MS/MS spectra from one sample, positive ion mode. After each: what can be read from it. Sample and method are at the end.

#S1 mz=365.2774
[108.039, 1.7] [126.052, 10.4][C4H9NNaO2+] [157.051, 1.9] [166.102, 1.5] [183.174, 2.5][C12H23O+] [207.138, 1.6] [220.005, 1.8] [240.230, 16.7][C15H30NO+] [241.232, 4.3] [262.213, 16.2][C15H29NNaO+] [263.216, 3.4] [268.133, 1.9] [276.029, 1.6] [307.272, 22.6] [308.275, 7.5] [362.764, 3.6] [363.276, 3.1] [365.277, 100.0][precursor]
Assignment: Lauramidopropyl betaine, CCCCCCCCCCCC(=O)NCCC[N+](C)(C)CC(=O)[O-] or a close isomer (C19H38N2O3, [M+Na]+). This scan alone may not settle the call. tR 4.8 min.
Ranked candidates for C19H38N2O3 [M+Na]+: Lauramidopropyl betaine, CCCCCCCCCCCC(=O)NCCC[N+](C)(C)CC(=O)[O-] 0.93; something else 0.07

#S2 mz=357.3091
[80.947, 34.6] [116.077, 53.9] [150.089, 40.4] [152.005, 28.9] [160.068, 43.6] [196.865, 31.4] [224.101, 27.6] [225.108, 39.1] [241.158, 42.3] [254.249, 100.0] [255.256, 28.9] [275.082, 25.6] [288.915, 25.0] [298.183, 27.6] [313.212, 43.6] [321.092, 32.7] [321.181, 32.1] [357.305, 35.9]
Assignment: Best ion formula, uncertain: C20H41N2O3+. This scan alone may not settle the call. Some main peaks are unassigned, so the spectrum may be mixed. tR 5.2 min.

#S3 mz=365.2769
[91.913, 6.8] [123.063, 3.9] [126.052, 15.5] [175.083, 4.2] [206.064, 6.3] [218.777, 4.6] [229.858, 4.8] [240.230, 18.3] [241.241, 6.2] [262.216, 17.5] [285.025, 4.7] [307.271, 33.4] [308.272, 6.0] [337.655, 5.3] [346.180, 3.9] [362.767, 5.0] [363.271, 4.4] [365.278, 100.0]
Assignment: [M+Na]+ of C19H38N2O3; probably Lauramidopropyl betaine, CCCCCCCCCCCC(=O)NCCC[N+](C)(C)CC(=O)[O-] or a near isomer. tR 4.9 min.

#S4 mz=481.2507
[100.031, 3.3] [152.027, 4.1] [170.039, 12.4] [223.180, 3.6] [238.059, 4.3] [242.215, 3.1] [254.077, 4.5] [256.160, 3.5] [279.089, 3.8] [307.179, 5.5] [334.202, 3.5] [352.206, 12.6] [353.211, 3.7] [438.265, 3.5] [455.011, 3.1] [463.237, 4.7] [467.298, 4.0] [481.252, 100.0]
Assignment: Best ion formula, uncertain: C22H38N2NaO8+. Another ion of the same compound would help confirm this. tR 5.1 min.

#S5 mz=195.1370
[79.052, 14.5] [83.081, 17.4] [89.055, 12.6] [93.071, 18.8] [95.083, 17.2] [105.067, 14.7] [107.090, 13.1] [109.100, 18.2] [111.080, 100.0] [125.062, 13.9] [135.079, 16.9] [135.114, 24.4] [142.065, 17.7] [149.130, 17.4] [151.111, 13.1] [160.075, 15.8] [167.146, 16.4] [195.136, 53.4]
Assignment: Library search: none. Tentative formulas, best first: C12H19O2+, score 0.37. Mass differences fit CH2O2 to 149.130. tR 5.3 min.

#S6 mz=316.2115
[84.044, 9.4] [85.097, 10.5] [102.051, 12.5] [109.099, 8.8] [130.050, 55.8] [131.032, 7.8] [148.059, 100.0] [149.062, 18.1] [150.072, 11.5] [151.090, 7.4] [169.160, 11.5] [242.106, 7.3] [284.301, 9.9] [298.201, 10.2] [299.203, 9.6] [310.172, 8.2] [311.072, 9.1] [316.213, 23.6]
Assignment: Best ion formula, uncertain: C16H30NO5+. This scan alone may not settle the call. Some main peaks are unassigned, so the spectrum may be mixed. tR 5.1 min.

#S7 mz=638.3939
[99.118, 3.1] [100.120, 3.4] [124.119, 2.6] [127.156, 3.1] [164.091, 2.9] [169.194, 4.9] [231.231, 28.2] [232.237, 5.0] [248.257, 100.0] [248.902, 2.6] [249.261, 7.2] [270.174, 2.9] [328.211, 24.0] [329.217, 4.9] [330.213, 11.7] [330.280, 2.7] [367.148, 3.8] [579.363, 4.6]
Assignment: Best ion formula, uncertain: C28H64NO10S2+. Another ion of the same compound would help confirm this. Some main peaks are unassigned, so the spectrum may be mixed. tR 5.6 min.

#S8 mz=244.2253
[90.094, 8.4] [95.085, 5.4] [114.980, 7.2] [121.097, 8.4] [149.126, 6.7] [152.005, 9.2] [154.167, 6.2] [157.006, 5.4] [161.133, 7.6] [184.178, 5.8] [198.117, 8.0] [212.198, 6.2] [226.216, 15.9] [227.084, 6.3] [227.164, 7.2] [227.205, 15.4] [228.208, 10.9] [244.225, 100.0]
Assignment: Best ion formula, uncertain: C14H30NO2+. This scan alone may not settle the call. tR 5.5 min.

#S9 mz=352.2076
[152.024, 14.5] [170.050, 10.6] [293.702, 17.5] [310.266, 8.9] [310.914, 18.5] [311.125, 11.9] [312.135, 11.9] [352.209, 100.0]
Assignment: Best ion formula, uncertain: C17H31NNaO5+. Another ion of the same compound would help confirm this. tR 5.5 min.

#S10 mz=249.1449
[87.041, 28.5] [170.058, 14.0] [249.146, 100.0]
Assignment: Best ion formula, uncertain: C13H22NaO3+. Another ion of the same compound would help confirm this. tR 5.4 min.

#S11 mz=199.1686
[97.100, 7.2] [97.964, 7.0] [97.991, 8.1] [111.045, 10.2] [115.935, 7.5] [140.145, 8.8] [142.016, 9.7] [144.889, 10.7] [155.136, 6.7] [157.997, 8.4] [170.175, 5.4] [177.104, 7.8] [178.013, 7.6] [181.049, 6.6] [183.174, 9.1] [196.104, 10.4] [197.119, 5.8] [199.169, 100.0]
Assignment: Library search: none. No formula scored well. Low-mass fragments fit 97.100 C7H13+. tR 4.6 min.

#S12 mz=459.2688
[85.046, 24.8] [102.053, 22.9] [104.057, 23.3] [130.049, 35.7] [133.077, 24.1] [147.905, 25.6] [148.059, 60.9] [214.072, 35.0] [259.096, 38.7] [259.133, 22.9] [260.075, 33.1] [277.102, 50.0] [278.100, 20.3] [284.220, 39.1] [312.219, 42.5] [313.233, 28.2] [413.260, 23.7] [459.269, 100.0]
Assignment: Best ion formula, uncertain: C22H39N2O8+. tR 5.1 min.

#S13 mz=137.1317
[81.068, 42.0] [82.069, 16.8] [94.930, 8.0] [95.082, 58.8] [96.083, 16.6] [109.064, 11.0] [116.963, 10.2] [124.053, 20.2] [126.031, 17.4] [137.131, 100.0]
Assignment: The ion is C10H17+. This scan alone may not settle the call. Some main peaks are unassigned, so the spectrum may be mixed. tR 4.9 min.

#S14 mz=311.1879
[84.044, 3.8] [85.100, 100.0][C6H13+] [86.103, 8.1] [94.928, 4.3] [99.115, 58.2] [104.849, 4.0] [113.130, 19.3] [114.137, 6.3] [119.068, 4.3] [123.120, 5.2] [127.147, 13.8][C9H19+] [142.999, 13.0] [144.987, 3.6] [159.075, 3.6] [163.008, 4.1] [169.194, 7.7][C12H25+] [170.198, 6.6] [277.215, 3.6]
Assignment: [M+H]+ of C14H30O5S; a weak lead is C12-ae1s (tentative), CCCCCCCCCCCCOCCOS(=O)(=O)O or something close to it. Another ion of the same compound would help confirm this. tR 5.6 min.

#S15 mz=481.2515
[125.020, 10.0] [153.031, 6.9] [154.039, 7.5] [184.006, 8.7] [205.083, 9.2] [273.176, 7.8][C11H26N2NaO4+] [299.100, 10.8] [334.199, 8.8] [335.198, 7.8] [339.250, 7.2] [352.199, 21.1] [353.210, 6.9] [387.312, 7.8] [390.428, 8.7] [401.086, 7.5] [408.940, 7.1] [421.126, 7.5] [481.251, 100.0][precursor]
Assignment: Ion C22H38N2NaO8+, likely [M+Na]+ of C22H38N2O8; structure open. Another ion of the same compound would help confirm this. tR 5.2 min.

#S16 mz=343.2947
[100.076, 5.4][C5H10NO+] [146.081, 7.0][C6H12NO3+] [163.080, 7.4] [179.077, 5.7] [183.168, 7.7] [221.248, 5.5] [225.043, 6.2] [240.087, 6.2] [240.131, 5.4] [240.232, 100.0][C15H30NO+] [240.291, 5.5] [241.234, 26.9] [266.855, 5.5] [267.160, 7.8] [279.096, 5.3] [325.256, 6.5] [341.258, 6.7] [343.293, 28.5][precursor]
Assignment: Best ion formula, uncertain: C19H39N2O3+. tR 5.2 min.

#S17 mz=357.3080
[116.012, 8.6] [163.067, 8.2] [207.130, 8.0] [224.236, 13.3][C15H30N+] [227.130, 10.4] [239.128, 8.0] [252.808, 15.3] [254.210, 11.6][C15H28NO2+] [254.247, 100.0][C16H32NO+] [255.250, 26.7] [255.311, 12.5] [296.230, 9.6] [297.220, 11.0] [314.155, 9.0] [327.145, 10.6] [335.183, 11.4] [355.294, 8.8] [357.307, 19.9][precursor]
Assignment: Best ion formula, uncertain: C20H41N2O3+. This scan alone may not settle the call. tR 5.0 min.
Ranked candidates for C20H40N2O3 [M+H]+: carboxymethyl-dimethyl-[3-(tridecanoylamino)propyl]azanium, CCCCCCCCCCCCC(=O)NCCC[N+](C)(C)CC(=O)[O-] 0.32; something else 0.68

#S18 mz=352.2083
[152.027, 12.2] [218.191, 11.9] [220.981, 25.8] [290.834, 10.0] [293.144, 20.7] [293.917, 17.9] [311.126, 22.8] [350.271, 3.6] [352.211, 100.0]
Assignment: Best ion formula, uncertain: C17H31NNaO5+. Another ion of the same compound would help confirm this. tR 5.5 min.

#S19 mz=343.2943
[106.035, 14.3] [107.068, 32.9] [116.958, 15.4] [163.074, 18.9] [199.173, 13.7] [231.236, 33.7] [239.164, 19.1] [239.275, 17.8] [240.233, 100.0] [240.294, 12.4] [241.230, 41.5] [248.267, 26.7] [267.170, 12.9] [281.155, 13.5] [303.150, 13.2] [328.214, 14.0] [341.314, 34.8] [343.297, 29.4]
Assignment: Best ion formula, uncertain: C19H39N2O3+. Some main peaks are unassigned, so the spectrum may be mixed. tR 5.6 min.

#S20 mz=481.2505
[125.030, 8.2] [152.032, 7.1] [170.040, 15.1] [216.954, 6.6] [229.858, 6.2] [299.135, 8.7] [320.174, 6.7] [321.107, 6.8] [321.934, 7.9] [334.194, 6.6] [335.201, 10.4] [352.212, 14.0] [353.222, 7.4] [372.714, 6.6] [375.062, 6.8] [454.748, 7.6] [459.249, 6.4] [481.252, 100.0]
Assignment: Best ion formula, uncertain: C22H38N2NaO8+. Another ion of the same compound would help confirm this. tR 5.1 min.

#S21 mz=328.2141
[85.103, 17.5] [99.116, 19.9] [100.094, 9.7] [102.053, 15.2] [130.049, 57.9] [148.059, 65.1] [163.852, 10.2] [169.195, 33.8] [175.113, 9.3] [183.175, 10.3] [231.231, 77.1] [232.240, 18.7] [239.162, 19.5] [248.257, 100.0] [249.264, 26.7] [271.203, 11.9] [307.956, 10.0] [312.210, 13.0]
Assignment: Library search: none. No formula scored well. Mass differences fit SO3 to 248.257. Low-mass fragments fit 169.195 C12H25+, 99.116 C7H15+. tR 5.6 min.

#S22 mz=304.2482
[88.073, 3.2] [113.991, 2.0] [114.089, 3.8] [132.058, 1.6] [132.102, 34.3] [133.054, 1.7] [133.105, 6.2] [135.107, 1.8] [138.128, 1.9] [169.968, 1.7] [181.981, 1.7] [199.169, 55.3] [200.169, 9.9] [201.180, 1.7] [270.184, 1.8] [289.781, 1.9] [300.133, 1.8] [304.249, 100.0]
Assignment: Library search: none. Tentative formulas, best first: C16H34NO4+, score 0.37. tR 4.6 min.

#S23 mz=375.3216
[109.106, 1.2] [183.109, 1.0] [185.977, 1.1] [210.139, 1.0] [226.217, 6.5][C14H28NO+] [250.962, 1.2] [253.234, 1.6] [270.243, 100.0][C16H32NO2+] [271.245, 17.5] [271.284, 1.9] [272.247, 2.5] [283.263, 1.1] [325.034, 1.3] [375.322, 54.2][precursor]
Assignment: [M+H]+ of C20H42N2O4; probably CCCCCCCCCCCC(=O)N(CCO)CCN(CCO)CCO or a near isomer. tR 4.9 min.
Ranked candidates for C20H42N2O4 [M+H]+: CCCCCCCCCCCC(=O)N(CCO)CCN(CCO)CCO 0.79; something else 0.21

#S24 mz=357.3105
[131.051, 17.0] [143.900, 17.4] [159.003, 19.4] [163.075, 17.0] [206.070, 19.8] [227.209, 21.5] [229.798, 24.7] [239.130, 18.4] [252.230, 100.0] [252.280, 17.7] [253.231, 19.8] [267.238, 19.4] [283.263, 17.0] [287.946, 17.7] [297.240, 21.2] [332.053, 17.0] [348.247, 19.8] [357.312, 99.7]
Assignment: Best ion formula, uncertain: C20H41N2O3+. This scan alone may not settle the call. tR 5.0 min.

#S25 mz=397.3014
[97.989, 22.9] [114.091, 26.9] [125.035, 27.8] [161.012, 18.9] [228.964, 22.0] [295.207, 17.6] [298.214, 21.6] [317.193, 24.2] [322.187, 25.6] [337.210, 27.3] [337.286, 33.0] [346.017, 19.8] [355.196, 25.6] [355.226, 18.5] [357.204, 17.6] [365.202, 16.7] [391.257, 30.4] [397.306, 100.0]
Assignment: Best ion formula, uncertain: C20H42N2NaO4+. Another ion of the same compound would help confirm this. Some main peaks are unassigned, so the spectrum may be mixed. tR 4.9 min.

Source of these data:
Source given for the study: Homo sapiens
MS platform: maXis
Study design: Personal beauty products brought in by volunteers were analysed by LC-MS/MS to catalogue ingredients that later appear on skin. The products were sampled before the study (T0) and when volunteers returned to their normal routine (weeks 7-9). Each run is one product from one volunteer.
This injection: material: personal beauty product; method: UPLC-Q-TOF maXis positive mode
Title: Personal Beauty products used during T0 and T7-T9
